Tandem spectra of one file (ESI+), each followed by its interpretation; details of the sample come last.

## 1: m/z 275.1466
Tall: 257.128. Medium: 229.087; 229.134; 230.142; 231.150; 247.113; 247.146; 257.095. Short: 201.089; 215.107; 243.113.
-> Likely calcium adduct ion: CaC11H27N2OS+. (p = 0.55). tR 3.0 min.

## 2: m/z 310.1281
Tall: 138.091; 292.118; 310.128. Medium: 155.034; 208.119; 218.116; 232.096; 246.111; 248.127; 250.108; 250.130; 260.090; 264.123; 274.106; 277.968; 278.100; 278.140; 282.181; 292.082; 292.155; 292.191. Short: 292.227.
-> The ion is C15H20NO6+. A better scan would help confirm this. tR 3.6 min.

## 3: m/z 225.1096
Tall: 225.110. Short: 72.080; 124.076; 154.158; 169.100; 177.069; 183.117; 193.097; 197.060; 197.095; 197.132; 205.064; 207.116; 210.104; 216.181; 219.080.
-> Small ions: 72.080 C4H10N+. No confident formula. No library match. tR 4.0 min.

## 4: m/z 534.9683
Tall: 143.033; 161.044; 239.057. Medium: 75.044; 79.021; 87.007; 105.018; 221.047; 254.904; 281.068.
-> Small ions: 161.044 C6H9O5+, 143.033 C6H7O4+, 105.018 C3H5O4+, 87.007 C3H3O3+, 75.044 C3H7O2+. No confident formula. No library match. tR 5.7 min.

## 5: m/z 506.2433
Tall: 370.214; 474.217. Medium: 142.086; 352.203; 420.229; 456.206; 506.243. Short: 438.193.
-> Tentative formulas, best first: C23H42NO7P2+ (score 0.79, explains 91%). Top candidate: [M+H]+ of C23H41NO7P2. Assuming C23H42NO7P2+: peaks explained: 474.217 C22H38NO6P2+, 456.206 C22H36NO5P2+, 438.193 C22H34NO4P2+, 420.229 C23H35NO4P+, 370.214 C19H33NO4P+, 352.203 C19H31NO3P+, 142.086 C7H12NO2+. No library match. tR 6.6 min.

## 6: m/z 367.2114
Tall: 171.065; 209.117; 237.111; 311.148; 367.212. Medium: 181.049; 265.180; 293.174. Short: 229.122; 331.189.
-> Neutral losses: C4H8 to 311.148. Tentative formulas, best first: C20H31O6+ (score 0.82, explains 87%). Assuming C20H31O6+: peaks explained: 331.189 C20H27O4+, 311.148 C16H23O6+, 293.174 C17H25O4+, 265.180 C16H25O3+, 237.111 C13H17O4+, 209.117 C12H17O3+, 181.049 C9H9O4+, 171.065 C8H11O4+. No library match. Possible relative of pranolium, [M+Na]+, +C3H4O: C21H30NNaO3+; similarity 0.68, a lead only. tR 7.5 min.

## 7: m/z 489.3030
Tall: 489.299 [C23H46NaO9+ (precursor)]. Short: 95.049 [C6H7O+]; 95.085 [C7H11+]; 109.101 [C8H13+]; 111.080 [C7H11O+]; 121.101 [C9H13+]; 123.080 [C8H11O+]; 123.116 [C9H15+]; 127.075 [C7H11O2+]; 135.080 [C9H11O+]; 145.101 [C11H13+]; 147.116 [C11H15+]; 149.096 [C10H13O+]; 163.111 [C11H15O+]; 243.100; 283.169; 295.168; 343.188; 361.159; 429.271; 445.215; 471.232.
-> Ion C23H46NaO9+, likely [M+Na]+ of C23H46O9; structure open. This ion alone may not settle the call. (p = 0.75). tR 8.1 min.

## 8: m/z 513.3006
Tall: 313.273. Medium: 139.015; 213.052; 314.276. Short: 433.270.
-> Tentative formulas, best first: C29H46NaO4S+ (score 0.09, explains 90%). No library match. tR 9.3 min.

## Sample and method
Source given for the study: environmental samples
Acquired on: LTQ Orbitrap Elite
Study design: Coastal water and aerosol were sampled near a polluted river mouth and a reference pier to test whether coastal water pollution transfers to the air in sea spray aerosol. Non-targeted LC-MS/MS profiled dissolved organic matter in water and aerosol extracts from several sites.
Sample metadata: method: LC-MS/MS positive mode, LTQ Orbitrap Elite; setting: surf zone; latitude and longitude as deposited: 32.87 N, 117.26 W; extract: PPL solid-phase extraction; material: seawater or river water
Project: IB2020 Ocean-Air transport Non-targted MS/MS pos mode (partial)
